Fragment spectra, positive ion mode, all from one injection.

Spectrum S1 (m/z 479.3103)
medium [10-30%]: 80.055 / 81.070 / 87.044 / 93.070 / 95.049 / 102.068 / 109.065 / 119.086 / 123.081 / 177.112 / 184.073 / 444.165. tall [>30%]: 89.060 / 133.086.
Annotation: Small ions: 133.086 C6H13O3+, 123.081 C8H11O+, 119.086 C9H11+, 109.065 C7H9O+, 95.049 C6H7O+, 93.070 C7H9+, 89.060 C4H9O2+, 87.044 C4H7O2+, 81.070 C6H9+. Commonly read as 133.086 (polyethylene glycol unit), 89.060 (polyethylene glycol unit), though other structures fit. Retention 358 s.

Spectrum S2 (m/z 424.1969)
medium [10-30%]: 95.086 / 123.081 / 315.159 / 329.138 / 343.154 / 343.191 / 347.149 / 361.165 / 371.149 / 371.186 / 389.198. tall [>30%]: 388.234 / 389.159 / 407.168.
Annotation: Ion C21H30NO8+, likely [M+NH4]+ of C21H26O8; structure open. Retention 366 s.
Peak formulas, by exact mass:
95.086 C7H11+
123.081 C8H11O+
315.159 C19H23O4+
343.154 C20H23O5+ (loss of CH7NO3)
347.149 C19H23O6+ (loss of C2H7NO2)
361.165 C20H25O6+ (loss of CH5NO2)
371.149 C21H23O6+ (loss of 2 H2O + NH3)
389.159 C21H25O7+ (loss of H2O + NH3)

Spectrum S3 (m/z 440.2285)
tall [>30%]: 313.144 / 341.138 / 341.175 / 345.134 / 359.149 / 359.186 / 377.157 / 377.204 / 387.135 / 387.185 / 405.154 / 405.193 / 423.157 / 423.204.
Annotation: Ion formula C22H34NO8+; adduct and structure open. Retention 359 s.
Peak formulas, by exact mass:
313.144 C19H21O4+
341.138 C20H21O5+ (loss of C2H13NO3)
341.175 C21H25O4+ (loss of CH9NO4)
345.134 C19H21O6+ (loss of C3H13NO2)
359.149 C20H23O6+ (loss of C2H11NO2)
359.186 C21H27O5+ (loss of CH7NO3)
405.193 C22H29O7+ (loss of H2O + NH3)

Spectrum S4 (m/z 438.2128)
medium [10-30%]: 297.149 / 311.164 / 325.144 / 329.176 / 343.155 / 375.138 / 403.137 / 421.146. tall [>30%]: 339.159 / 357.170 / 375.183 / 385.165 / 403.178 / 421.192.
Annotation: Ion C22H32NO8+, likely [M+NH4]+ of C22H28O8; structure open. Retention 359 s.
Peak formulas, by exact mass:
297.149 C19H21O3+
311.164 C20H23O3+
325.144 C20H21O4+
329.176 C20H25O4+
339.159 C21H23O4+ (loss of CH9NO4)
343.155 C20H23O5+ (loss of C2H9NO3)
357.170 C21H25O5+ (loss of CH7NO3)
385.165 C22H25O6+ (loss of 2 H2O + NH3)

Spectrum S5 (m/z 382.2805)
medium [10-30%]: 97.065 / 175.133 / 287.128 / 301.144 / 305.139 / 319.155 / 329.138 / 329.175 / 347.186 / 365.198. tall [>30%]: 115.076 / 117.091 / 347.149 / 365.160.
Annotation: Ion C18H40NO7+, likely [M+NH4]+ of C18H36O7; structure open. Some main peaks are unassigned, so the spectrum may be mixed. Retention 378 s.

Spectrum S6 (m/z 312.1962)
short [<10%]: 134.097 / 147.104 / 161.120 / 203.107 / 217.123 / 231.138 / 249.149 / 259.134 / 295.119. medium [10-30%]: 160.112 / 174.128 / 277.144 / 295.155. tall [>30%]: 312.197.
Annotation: Small ions: 174.128 C12H16N+, 160.112 C11H14N+, 134.097 C9H12N+. Retention 374 s.

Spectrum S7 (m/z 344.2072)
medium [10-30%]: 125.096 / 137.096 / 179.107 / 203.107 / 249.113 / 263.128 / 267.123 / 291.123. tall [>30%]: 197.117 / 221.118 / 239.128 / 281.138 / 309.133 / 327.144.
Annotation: Ion C17H30NO6+, likely [M+NH4]+ of C17H26O6; structure open. Retention 354 s.
Peak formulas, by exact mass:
125.096 C8H13O+
137.096 C9H13O+
179.107 C11H15O2+
197.117 C11H17O3+
239.128 C13H19O4+
249.113 C14H17O4+ (loss of C3H13NO2)
263.128 C15H19O4+ (loss of C2H11NO2)
267.123 C14H19O5+ (loss of C3H11NO)
281.138 C15H21O5+ (loss of C2H9NO)

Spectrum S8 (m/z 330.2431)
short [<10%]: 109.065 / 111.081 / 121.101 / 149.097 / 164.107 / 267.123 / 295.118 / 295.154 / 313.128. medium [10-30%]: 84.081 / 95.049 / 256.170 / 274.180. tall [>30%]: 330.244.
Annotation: Ranked ion formulas (unconfirmed): C21H32NO2+ (score 0.55, explains 73%). Top candidate: [M+H]+ of C21H31NO2. Under C21H32NO2+: peaks explained: 274.180 C17H24NO2+, 256.170 C17H22NO+, 164.107 C10H14NO+, 149.097 C10H13O+, 121.101 C9H13+, 111.081 C7H11O+, 109.065 C7H9O+, 95.049 C6H7O+, 84.081 C5H10N+. Losses from the precursor: C4H8 to 274.180. Retention 355 s.

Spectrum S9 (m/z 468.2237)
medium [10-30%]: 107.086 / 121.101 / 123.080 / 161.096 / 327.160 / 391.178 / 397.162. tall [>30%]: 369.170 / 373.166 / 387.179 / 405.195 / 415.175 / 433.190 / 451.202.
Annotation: Ion C23H34NO9+, likely [M+NH4]+ of C23H30O9; structure open. Retention 379 s.
Peak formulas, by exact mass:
107.086 C8H11+
121.101 C9H13+
123.080 C8H11O+
161.096 C11H13O+
327.160 C20H23O4+
369.170 C22H25O5+ (loss of CH9NO4)
415.175 C23H27O7+ (loss of 2 H2O + NH3)

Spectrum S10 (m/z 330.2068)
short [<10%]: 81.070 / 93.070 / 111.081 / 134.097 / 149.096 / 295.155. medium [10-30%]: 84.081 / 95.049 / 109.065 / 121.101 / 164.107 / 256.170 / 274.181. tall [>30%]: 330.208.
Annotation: Tentative composition C20H28NO3+. Retention 358 s.
Peak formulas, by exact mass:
81.070 C6H9+
84.081 C5H10N+
93.070 C7H9+
95.049 C6H7O+
109.065 C7H9O+
111.081 C7H11O+
121.101 C9H13+
134.097 C9H12N+
149.096 C10H13O+
164.107 C10H14NO+
256.170 C17H22NO+ (loss of C3H6O2)
274.181 C17H24NO2+ (loss of C3H4O)
330.208 C20H28NO3+ precursor

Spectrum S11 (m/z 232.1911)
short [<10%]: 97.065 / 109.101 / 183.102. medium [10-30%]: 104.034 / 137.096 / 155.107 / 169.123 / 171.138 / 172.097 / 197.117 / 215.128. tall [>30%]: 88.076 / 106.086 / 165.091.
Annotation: Tentative composition C12H26NO3+. Retention 381 s.
Peak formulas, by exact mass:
97.065 C6H9O+
109.101 C8H13+
137.096 C9H13O+ (loss of C3H13NO2)
155.107 C9H15O2+ (loss of C3H11NO)
169.123 C10H17O2+ (loss of C2H9NO)
171.138 C10H19O2+ (loss of C2H7NO)

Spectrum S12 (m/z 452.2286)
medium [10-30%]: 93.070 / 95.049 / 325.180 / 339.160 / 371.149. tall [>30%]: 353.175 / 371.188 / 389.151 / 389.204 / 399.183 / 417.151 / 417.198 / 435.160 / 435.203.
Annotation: Ion formula C23H34NO8+; adduct and structure open. Retention 380 s.
Peak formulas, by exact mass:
93.070 C7H9+
95.049 C6H7O+
325.180 C21H25O3+
339.160 C21H23O4+
353.175 C22H25O4+ (loss of CH9NO4)
371.149 C21H23O6+ (loss of C2H11NO2)
389.204 C18H31NO8+•
435.203 C23H31O8+ (loss of NH3)

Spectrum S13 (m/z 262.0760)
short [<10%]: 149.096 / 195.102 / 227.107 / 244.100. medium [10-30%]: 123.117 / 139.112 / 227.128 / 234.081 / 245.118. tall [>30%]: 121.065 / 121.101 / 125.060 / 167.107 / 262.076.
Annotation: Losses from the precursor: CO to 234.081. Small ions: 167.107 C10H15O2+, 139.112 C9H15O+, 125.060 C7H9O2+, 123.117 C9H15+, 121.101 C9H13+, 121.065 C8H9O+. Retention 363 s.

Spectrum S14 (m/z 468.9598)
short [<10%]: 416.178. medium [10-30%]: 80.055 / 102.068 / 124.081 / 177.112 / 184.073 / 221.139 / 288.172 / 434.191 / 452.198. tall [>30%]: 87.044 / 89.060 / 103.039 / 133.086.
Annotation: Small ions: 133.086 C6H13O3+, 103.039 C4H7O3+, 89.060 C4H9O2+, 87.044 C4H7O2+. Commonly read as 133.086 (polyethylene glycol unit), 89.060 (polyethylene glycol unit), though other structures fit. Retention 359 s.

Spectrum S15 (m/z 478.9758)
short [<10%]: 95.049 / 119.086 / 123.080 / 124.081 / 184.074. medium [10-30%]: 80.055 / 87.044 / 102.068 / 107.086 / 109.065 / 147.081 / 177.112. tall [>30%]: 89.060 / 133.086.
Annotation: Small ions: 133.086 C6H13O3+, 123.080 C8H11O+, 119.086 C9H11+, 109.065 C7H9O+, 107.086 C8H11+, 95.049 C6H7O+, 89.060 C4H9O2+, 87.044 C4H7O2+. Commonly read as 133.086 (polyethylene glycol unit), 89.060 (polyethylene glycol unit), though other structures fit. Retention 358 s.

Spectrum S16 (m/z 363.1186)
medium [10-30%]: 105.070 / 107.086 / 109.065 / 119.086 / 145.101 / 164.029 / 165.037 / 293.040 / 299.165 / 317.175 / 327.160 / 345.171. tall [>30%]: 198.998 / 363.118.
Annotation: Probably not a sample metabolite as such: calcium adduct ion, CaC17H25NO3S+. Retention 365 s.

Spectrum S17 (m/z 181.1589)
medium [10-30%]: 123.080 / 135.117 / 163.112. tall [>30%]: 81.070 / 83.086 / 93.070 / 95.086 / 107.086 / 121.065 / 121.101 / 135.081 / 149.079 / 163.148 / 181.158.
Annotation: Ion formula C12H21O+; adduct and structure open. Retention 398 s.
Peak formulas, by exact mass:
81.070 C6H9+
83.086 C6H11+ (loss of C6H10O)
93.070 C7H9+ (loss of C5H12O)
95.086 C7H11+ (loss of C5H10O)
107.086 C8H11+ (loss of C4H10O)
121.101 C9H13+ (loss of C3H8O)
123.080 C8H11O+ (loss of C4H10)
135.117 C10H15+ (loss of C2H6O)
163.148 C12H19+ (loss of H2O)
181.158 C12H21O+ precursor

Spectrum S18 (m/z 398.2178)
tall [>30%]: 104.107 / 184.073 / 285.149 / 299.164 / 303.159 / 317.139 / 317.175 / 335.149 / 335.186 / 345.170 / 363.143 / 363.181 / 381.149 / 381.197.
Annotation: Ranked ion formulas (unconfirmed): C20H32NO7+ (score 0.42, explains 72%). Losses from the precursor: H2O + NH3 to 363.181. Small ions: 104.107 C5H14NO+. Commonly read as 104.107 (choline), though other structures fit. Retention 397 s.

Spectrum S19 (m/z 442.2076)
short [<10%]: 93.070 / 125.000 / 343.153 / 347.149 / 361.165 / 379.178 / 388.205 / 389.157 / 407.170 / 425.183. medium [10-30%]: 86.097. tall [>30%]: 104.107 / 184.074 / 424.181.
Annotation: Small ions: 104.107 C5H14NO+, 86.097 C5H12N+. Commonly read as 104.107 (choline), though other structures fit. Retention 365 s.

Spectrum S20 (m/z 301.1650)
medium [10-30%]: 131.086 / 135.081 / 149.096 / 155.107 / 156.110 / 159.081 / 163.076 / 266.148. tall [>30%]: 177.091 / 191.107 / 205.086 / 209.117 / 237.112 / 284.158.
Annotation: Ion C15H25O6+, likely [M+H]+ of C15H24O6; structure open. Retention 391 s.
Peak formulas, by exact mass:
131.086 C10H11+
135.081 C9H11O+
149.096 C10H13O+
155.107 C9H15O2+
159.081 C11H11O+
163.076 C10H11O2+
191.107 C12H15O2+
205.086 C12H13O3+ (loss of C3H12O3)
209.117 C12H17O3+ (loss of C3H8O3)
237.112 C13H17O4+ (loss of C2H8O2)

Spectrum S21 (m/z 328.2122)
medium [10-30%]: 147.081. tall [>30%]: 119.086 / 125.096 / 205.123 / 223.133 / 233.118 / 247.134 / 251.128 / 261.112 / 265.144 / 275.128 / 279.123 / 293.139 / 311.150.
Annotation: Ion C17H30NO5+, likely [M+NH4]+ of C17H26O5; structure open. Retention 396 s.
Peak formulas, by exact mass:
119.086 C9H11+
125.096 C8H13O+
147.081 C10H11O+
223.133 C13H19O3+
233.118 C14H17O3+ (loss of C3H13NO2)
247.134 C15H19O3+ (loss of C2H11NO2)
251.128 C14H19O4+ (loss of C3H11NO)
265.144 C15H21O4+ (loss of C2H9NO)

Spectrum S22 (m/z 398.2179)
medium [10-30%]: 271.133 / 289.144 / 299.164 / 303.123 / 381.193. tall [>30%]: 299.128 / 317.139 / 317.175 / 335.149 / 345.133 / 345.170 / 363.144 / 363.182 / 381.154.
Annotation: Ion C20H32NO7+, likely [M+NH4]+ of C20H28O7; structure open. Retention 353 s.
Peak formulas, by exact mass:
271.133 C17H19O3+
289.144 C17H21O4+
299.128 C18H19O4+ (loss of C2H13NO3)
299.164 C19H23O3+ (loss of CH9NO4)
303.123 C17H19O5+ (loss of C3H13NO2)
317.139 C18H21O5+ (loss of C2H11NO2)
317.175 C19H25O4+ (loss of CH7NO3)
335.149 C18H23O6+ (loss of C2H9NO)
345.170 C20H25O5+ (loss of 2 H2O + NH3)
363.182 C20H27O6+ (loss of H2O + NH3)

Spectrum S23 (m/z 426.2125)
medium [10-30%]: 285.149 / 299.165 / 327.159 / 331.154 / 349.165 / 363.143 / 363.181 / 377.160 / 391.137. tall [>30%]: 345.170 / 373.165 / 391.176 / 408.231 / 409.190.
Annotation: Ion C21H32NO8+, likely [M+NH4]+ of C21H28O8; structure open. Retention 377 s.
Peak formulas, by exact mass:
285.149 C18H21O3+
299.165 C19H23O3+
327.159 C20H23O4+ (loss of CH9NO4)
331.154 C19H23O5+ (loss of C2H9NO3)
345.170 C20H25O5+ (loss of CH7NO3)
349.165 C19H25O6+ (loss of C2H7NO2)
363.143 C19H23O7+ (loss of C2H9NO)
363.181 C20H27O6+ (loss of CH5NO2)
373.165 C21H25O6+ (loss of 2 H2O + NH3)
377.160 C20H25O7+ (loss of CH7NO)
391.176 C21H27O7+ (loss of H2O + NH3)

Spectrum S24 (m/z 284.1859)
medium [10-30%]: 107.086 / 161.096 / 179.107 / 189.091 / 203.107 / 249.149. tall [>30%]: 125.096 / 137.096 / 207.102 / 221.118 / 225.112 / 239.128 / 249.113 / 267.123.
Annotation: Ion C15H26NO4+, likely [M+NH4]+ of C15H22O4; structure open. A better scan would help confirm this. Retention 362 s.
Peak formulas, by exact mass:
107.086 C8H11+
125.096 C8H13O+
137.096 C9H13O+
179.107 C11H15O2+
189.091 C12H13O2+ (loss of C3H13NO2)
203.107 C13H15O2+ (loss of C2H11NO2)
207.102 C12H15O3+ (loss of C3H11NO)
221.118 C13H17O3+ (loss of C2H9NO)
225.112 C12H17O4+ (loss of C3H9N)
239.128 C13H19O4+ (loss of C2H7N)
249.149 C15H21O3+ (loss of H2O + NH3)

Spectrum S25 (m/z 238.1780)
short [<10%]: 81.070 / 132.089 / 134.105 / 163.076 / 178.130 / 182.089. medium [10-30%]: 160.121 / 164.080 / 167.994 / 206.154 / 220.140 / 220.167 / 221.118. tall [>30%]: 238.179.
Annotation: Ion formula C12H25NNaO2+; adduct and structure open. This ion alone may not settle the call. Retention 399 s.

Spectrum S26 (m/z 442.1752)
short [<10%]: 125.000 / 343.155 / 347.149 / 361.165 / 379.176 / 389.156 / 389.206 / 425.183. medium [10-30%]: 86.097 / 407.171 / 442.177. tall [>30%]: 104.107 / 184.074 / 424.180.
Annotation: Small ions: 104.107 C5H14NO+, 86.097 C5H12N+. Commonly read as 104.107 (choline), though other structures fit. Retention 366 s.

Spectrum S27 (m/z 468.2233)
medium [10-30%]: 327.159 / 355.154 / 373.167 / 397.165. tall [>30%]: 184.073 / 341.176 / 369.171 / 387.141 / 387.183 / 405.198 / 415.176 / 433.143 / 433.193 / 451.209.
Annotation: Unknown. Retention 352 s.

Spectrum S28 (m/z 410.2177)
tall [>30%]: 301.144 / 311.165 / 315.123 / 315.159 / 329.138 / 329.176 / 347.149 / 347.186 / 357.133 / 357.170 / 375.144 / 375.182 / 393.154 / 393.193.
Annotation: Ion C21H32NO7+, likely [M+NH4]+ of C21H28O7; structure open. Retention 376 s.
Peak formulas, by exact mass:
301.144 C18H21O4+
311.165 C20H23O3+ (loss of CH9NO4)
315.123 C18H19O5+ (loss of C3H13NO2)
315.159 C19H23O4+ (loss of C2H9NO3)
329.138 C19H21O5+ (loss of C2H11NO2)
329.176 C20H25O4+ (loss of CH7NO3)
347.149 C19H23O6+ (loss of C2H9NO)
347.186 C20H27O5+ (loss of CH5NO2)
357.170 C21H25O5+ (loss of 2 H2O + NH3)
375.182 C21H27O6+ (loss of H2O + NH3)
393.193 C21H29O7+ (loss of NH3)

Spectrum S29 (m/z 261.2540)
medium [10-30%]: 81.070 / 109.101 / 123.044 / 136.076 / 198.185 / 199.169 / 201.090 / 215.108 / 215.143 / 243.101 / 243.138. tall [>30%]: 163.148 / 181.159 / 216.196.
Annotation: Ranked ion formulas (unconfirmed): C14H33N2O2+ (score 0.12, explains 48%). Losses from the precursor: C2H7N to 216.196. Retention 398 s.

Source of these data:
Source given for the study: Ocean Environmental Samples
Mass spectrometer: Q Exactive
Study design: Environmental ocean samples collected (EcoHAB, MBARI) were profiled by untargeted LC-MS on a Q Exactive. Domoic acid and related toxin standards, blanks and QC runs were included. No experimental comparison is designed.
Method: Q Exactive
Dataset: 220420 EcoHABMBARI0421 EnvMetabOrbi
Accession: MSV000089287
